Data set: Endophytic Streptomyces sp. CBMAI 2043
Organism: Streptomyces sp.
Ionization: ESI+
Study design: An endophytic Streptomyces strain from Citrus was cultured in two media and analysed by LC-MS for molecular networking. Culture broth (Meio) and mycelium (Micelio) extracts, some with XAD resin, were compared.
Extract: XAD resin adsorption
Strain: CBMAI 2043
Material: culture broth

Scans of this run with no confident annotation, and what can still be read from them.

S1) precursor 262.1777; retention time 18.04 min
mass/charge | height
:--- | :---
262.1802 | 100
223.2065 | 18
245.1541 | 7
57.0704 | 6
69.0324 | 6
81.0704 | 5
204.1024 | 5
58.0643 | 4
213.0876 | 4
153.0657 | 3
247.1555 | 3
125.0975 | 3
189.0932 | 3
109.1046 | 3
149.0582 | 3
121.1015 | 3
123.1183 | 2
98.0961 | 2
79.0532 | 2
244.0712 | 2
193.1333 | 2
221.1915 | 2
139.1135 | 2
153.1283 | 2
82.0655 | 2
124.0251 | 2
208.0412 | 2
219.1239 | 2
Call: Tentative composition C16H24NO2+.

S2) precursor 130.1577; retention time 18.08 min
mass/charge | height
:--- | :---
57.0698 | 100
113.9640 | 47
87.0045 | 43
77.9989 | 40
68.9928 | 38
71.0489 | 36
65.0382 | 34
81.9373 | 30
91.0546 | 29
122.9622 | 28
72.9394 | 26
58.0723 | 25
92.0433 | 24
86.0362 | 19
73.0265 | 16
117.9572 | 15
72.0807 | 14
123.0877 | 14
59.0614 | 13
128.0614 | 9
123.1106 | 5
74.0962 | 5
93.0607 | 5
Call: Tentative composition C8H20N+. Some main peaks are unassigned, so the spectrum may be mixed.

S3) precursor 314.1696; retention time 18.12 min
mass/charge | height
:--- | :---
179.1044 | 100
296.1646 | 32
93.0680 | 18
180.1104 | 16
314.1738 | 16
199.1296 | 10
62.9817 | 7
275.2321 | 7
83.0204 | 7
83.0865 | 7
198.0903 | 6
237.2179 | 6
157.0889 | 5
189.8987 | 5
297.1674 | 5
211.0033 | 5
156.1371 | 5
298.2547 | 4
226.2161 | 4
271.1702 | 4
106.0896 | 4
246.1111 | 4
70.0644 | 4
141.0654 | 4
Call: Tentative composition C17H25NNaO3+. This scan alone may not settle the call.
Annotated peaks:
m/z 70.0644 C4H8N+
m/z 83.0865 C6H11+
m/z 179.1044 C9H16NaO2+ (C8H9NO lost)
m/z 199.1296 C9H20NaO3+ (C8H5N lost)
m/z 246.1111 C12H17NNaO3+ (C5H8 lost)
m/z 314.1738 precursor

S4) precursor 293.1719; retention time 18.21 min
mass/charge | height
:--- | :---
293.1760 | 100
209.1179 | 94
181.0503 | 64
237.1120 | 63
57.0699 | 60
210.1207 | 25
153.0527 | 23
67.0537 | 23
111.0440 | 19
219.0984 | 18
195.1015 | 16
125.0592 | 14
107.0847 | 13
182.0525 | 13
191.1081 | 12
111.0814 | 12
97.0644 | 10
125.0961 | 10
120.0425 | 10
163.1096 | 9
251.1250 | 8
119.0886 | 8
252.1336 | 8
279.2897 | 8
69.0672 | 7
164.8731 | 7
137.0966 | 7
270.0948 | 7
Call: Ion formula C17H25O4+; adduct and structure open. This scan alone may not settle the call.
Annotated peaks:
m/z 57.0699 C4H9+
m/z 67.0537 C5H7+
m/z 97.0644 C6H9O+ (C11H16O3 lost)
m/z 107.0847 C8H11+ (C9H14O4 lost)
m/z 111.0440 C6H7O2+ (C11H18O2 lost)
m/z 111.0814 C7H11O+ (C10H14O3 lost)
m/z 125.0592 C7H9O2+ (C10H16O2 lost)
m/z 125.0961 C8H13O+ (C9H12O3 lost)
m/z 137.0966 C9H13O+ (C8H12O3 lost)
m/z 181.0503 C9H9O4+ (C8H16 lost)
m/z 195.1015 C11H15O3+ (C6H10O lost)
m/z 209.1179 C12H17O3+ (C5H8O lost)
m/z 237.1120 C13H17O4+ (C4H8 lost)
m/z 293.1760 precursor

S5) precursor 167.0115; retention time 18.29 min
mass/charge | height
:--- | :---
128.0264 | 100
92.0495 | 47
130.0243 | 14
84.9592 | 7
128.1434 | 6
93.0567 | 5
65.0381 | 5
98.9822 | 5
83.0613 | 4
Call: Fragments with one fitting formula: 92.0495 C6H6N+.

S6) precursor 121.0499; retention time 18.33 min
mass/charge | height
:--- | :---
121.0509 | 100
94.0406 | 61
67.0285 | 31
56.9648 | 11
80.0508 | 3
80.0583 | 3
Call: [M+H]+ of C5H4N4; best candidate, uncertain: Purine, c1ncc2nc[nH]c2n1.
Possible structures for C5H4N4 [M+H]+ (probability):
Purine, c1ncc2nc[nH]c2n1, p=0.70
2,4,7,8-tetrazabicyclo[4.2.1]nona-1(8),2,4,6(9)-tetraene, C1=NC=Nc2cc1[nH]n2, p=0.03
other, p=0.27
Annotated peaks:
m/z 67.0285 C3H3N2+ (C2H2N2 lost)
m/z 94.0406 C4H4N3+ (HCN lost)
m/z 121.0509 precursor

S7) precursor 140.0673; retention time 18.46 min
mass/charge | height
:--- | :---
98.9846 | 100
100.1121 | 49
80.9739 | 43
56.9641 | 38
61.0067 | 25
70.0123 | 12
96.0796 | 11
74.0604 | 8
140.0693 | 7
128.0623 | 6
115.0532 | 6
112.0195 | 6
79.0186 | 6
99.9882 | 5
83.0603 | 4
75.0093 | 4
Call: Mass differences fit CO2 to 96.0796. Fragments with one fitting formula: 74.0604 C3H8NO+.

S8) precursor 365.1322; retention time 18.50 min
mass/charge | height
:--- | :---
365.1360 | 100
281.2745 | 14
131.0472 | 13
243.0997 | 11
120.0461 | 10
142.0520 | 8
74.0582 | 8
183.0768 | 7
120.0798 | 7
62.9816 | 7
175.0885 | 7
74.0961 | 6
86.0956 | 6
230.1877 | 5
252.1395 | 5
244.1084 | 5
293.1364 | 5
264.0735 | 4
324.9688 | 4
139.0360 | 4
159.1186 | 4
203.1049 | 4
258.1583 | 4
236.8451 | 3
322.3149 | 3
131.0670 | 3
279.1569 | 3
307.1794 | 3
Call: Fragments with one fitting formula: 86.0956 C5H12N+, 74.0961 C4H12N+. Possible markers: 86.0956 (leucine or isoleucine immonium).

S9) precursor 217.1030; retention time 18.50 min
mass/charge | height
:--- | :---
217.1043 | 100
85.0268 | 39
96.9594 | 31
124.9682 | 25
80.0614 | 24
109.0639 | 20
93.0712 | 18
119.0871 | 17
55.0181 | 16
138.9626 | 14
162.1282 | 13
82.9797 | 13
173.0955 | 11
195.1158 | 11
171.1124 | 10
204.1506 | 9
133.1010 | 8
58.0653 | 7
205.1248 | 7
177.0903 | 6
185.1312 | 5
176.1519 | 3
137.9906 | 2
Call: Fragments with one fitting formula: 133.1010 C10H13+.

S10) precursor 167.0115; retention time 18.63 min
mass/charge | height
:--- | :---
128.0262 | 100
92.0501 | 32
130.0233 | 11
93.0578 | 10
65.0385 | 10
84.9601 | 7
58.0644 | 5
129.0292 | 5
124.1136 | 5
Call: No annotation.

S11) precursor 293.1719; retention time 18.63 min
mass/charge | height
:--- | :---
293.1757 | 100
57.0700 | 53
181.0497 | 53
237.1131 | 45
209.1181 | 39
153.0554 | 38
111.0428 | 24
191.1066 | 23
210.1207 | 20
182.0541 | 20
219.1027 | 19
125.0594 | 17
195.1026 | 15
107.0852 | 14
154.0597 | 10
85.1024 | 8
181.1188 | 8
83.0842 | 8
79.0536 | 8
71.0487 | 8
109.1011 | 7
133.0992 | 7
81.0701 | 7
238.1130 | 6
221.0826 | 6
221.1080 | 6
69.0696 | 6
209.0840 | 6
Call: C17H25O4+; most likely C17H24O4 as [M+H]+. No structure assigned. This scan alone may not settle the call.
Annotated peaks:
m/z 57.0700 C4H9+
m/z 69.0696 C5H9+
m/z 71.0487 C4H7O+
m/z 79.0536 C6H7+
m/z 81.0701 C6H9+
m/z 107.0852 C8H11+ (C9H14O4 lost)
m/z 109.1011 C8H13+ (C9H12O4 lost)
m/z 125.0594 C7H9O2+ (C10H16O2 lost)
m/z 153.0554 C8H9O3+ (C9H16O lost)
m/z 181.0497 C9H9O4+ (C8H16 lost)
m/z 191.1066 C12H15O2+ (C5H10O2 lost)
m/z 195.1026 C11H15O3+ (C6H10O lost)
m/z 209.1181 C12H17O3+ (C5H8O lost)
m/z 219.1027 C13H15O3+ (C4H10O lost)
m/z 237.1131 C13H17O4+ (C4H8 lost)
m/z 293.1757 precursor

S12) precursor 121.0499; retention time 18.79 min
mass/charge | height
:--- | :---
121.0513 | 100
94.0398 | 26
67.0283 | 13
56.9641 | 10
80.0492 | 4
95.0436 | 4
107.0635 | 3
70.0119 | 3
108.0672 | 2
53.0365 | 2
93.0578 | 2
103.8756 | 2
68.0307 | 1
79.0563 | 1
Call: C5H5N4+; most likely C5H4N4 as [M+H]+. No structure assigned. The call may need more than this one scan.
Possible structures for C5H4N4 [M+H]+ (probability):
Purine, c1ncc2nc[nH]c2n1, p=0.51
other, p=0.49
Annotated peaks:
m/z 67.0283 C3H3N2+ (C2H2N2 lost)
m/z 94.0398 C4H4N3+ (HCN lost)
m/z 121.0513 precursor

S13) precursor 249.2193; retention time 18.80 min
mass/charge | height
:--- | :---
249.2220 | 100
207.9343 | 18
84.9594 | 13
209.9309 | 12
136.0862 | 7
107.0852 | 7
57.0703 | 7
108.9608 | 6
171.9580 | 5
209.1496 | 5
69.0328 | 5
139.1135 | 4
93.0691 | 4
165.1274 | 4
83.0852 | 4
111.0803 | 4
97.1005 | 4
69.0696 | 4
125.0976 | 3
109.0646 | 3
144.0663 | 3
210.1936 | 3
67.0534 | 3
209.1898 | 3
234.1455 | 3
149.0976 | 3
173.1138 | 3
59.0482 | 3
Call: Tentative composition C17H29O+.

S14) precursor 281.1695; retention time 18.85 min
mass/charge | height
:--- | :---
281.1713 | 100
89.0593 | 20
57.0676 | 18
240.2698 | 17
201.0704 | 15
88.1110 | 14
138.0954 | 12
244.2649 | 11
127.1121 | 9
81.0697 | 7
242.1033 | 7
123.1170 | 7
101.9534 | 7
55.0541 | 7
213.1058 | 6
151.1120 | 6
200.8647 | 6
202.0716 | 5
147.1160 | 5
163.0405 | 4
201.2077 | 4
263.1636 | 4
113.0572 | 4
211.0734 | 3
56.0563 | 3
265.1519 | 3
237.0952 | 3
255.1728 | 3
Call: Tentative composition C14H26NaO4+.

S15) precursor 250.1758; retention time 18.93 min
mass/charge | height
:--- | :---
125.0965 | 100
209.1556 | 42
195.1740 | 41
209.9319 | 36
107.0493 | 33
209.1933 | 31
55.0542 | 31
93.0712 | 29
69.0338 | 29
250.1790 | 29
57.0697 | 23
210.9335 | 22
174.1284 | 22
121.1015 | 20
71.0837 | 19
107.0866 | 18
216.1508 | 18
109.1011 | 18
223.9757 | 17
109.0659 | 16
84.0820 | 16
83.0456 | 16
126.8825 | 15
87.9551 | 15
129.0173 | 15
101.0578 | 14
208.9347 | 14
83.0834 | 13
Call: Ion formula C13H25NNaO2+; adduct and structure open. Another ion of the same compound would help confirm this.

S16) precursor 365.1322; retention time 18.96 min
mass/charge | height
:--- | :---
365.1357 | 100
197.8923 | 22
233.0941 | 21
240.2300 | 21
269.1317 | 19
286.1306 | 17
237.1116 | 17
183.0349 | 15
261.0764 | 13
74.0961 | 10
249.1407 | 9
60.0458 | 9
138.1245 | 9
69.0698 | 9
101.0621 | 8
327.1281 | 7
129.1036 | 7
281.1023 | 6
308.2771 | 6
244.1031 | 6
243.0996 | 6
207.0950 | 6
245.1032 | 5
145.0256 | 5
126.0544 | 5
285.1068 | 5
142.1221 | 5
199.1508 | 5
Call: Mass differences fit C5H8O4 to 233.0941. Fragments with one fitting formula: 74.0961 C4H12N+, 69.0698 C5H9+.

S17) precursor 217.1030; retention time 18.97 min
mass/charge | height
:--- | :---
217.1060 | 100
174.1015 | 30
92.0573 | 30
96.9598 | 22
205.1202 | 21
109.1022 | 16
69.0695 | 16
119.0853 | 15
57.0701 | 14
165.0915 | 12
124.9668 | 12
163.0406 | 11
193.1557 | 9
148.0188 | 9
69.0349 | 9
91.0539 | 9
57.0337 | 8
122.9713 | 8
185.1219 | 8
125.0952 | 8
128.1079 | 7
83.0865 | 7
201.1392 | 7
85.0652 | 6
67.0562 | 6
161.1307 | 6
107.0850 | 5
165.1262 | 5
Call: Fragments with one fitting formula: 119.0853 C9H11+, 107.0850 C8H11+, 91.0539 C7H7+, 57.0701 C4H9+. Possible markers: 91.0539 (benzyl or tropylium).

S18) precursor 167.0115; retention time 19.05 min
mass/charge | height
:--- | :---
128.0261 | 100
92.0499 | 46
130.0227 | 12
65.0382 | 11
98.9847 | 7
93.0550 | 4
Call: Fragments with one fitting formula: 92.0499 C6H6N+.

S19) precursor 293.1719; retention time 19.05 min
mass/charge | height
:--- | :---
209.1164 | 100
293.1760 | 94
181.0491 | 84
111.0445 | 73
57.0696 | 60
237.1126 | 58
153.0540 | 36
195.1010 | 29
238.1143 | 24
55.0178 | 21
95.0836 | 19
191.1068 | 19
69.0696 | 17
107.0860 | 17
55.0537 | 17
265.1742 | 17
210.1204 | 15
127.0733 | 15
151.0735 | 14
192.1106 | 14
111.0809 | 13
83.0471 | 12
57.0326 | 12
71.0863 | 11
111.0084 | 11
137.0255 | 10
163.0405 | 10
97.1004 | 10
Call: Tentative composition C17H25O4+. This scan alone may not settle the call.
Annotated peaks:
m/z 55.0178 C3H3O+
m/z 55.0537 C4H7+
m/z 57.0326 C3H5O+
m/z 57.0696 C4H9+
m/z 69.0696 C5H9+
m/z 71.0863 C5H11+
m/z 97.1004 C7H13+ (C10H12O4 lost)
m/z 107.0860 C8H11+ (C9H14O4 lost)
m/z 111.0084 C5H3O3+ (C12H22O lost)
m/z 111.0445 C6H7O2+ (C11H18O2 lost)
m/z 111.0809 C7H11O+ (C10H14O3 lost)
m/z 153.0540 C8H9O3+ (C9H16O lost)
m/z 181.0491 C9H9O4+ (C8H16 lost)
m/z 191.1068 C12H15O2+ (C5H10O2 lost)
m/z 195.1010 C11H15O3+ (C6H10O lost)
m/z 209.1164 C12H17O3+ (C5H8O lost)
m/z 237.1126 C13H17O4+ (C4H8 lost)
m/z 293.1760 precursor
